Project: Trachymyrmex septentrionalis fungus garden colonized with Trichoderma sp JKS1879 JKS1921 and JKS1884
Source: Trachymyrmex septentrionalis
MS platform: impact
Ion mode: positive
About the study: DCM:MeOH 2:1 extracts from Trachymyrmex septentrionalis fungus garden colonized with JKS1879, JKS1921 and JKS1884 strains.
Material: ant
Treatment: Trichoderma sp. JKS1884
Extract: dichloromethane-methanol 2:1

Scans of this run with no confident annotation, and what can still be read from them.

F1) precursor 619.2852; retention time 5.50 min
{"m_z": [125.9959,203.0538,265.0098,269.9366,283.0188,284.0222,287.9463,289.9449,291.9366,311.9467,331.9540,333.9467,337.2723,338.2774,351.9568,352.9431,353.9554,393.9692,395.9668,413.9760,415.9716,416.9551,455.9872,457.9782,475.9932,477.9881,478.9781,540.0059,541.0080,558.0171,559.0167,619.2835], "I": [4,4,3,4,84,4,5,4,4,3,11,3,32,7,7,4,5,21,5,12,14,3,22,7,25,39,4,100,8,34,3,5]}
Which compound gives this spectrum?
Best ion formula, uncertain: C27H49NaO12P+. Much of the strong signal is not assigned to this ion.

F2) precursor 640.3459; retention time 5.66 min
{"m_z": [106.0668,122.0633,123.0674,134.0694,140.0756,151.1191,152.0748,152.1574,170.0866,188.0928,189.0913,204.9773,206.1105,220.0390,222.0611,265.1586,278.8477,286.9885,294.0656,319.2708,329.1297,337.2730,338.2764,339.2822,357.1381,359.1642,361.2660,385.1878,393.9768,477.9642,538.2905,539.2899,539.3201,556.3020,557.3008,602.0285], "I": [7,25,5,5,12,5,9,7,10,50,5,7,19,22,5,6,5,6,13,5,5,100,30,6,5,5,6,5,8,6,7,7,7,12,9,26], "assignment": ["C7H8N+","","","","","","","","","C8H14NO4+","C12H13O2+","","","","C7H12NO7+","","","","C14H15O5P+•","","C19H22O3P+","C21H37O3+","","","","C17H28O6P+","","C19H29O8+","","","","","","","",""]}
Which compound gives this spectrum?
Best ion formula, uncertain: C29H55NO12P+. Likely class: Glycerophospholipids. (p = 0.61).
Ranked candidates for C29H54NO12P [M+H]+: Hexosyl LPE 18:2, CCCCCC=CCC=CCCCCCCCC(=O)OC(CO)COP(=O)(O)OCCNC1OC(CO)C(O)C(O)C1O 0.22; CCCCCC=CCC=CCCCCCCCC(=O)OC(CO)COP(=O)(O)OCCNCC1(O)OCC(O)C(O)C1O 0.17; CCCCCC=CCC=CCCCCCCCC(=O)OCC(O)COP(=O)(O)OCCNCC1(O)OCC(O)C(O)C1O 0.11; not listed 0.50

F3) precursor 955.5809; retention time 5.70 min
{"m_z": [337.2721,338.2758,339.2797,478.2900], "I": [100,22,3,10], "assignment": ["C16H37N2O5+","","",""]}
What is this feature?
Tentatively the lipid LPE 18:2 (C23H44NO7P, [2M+H]+). This ion alone may not settle the call. (p = 0.67)
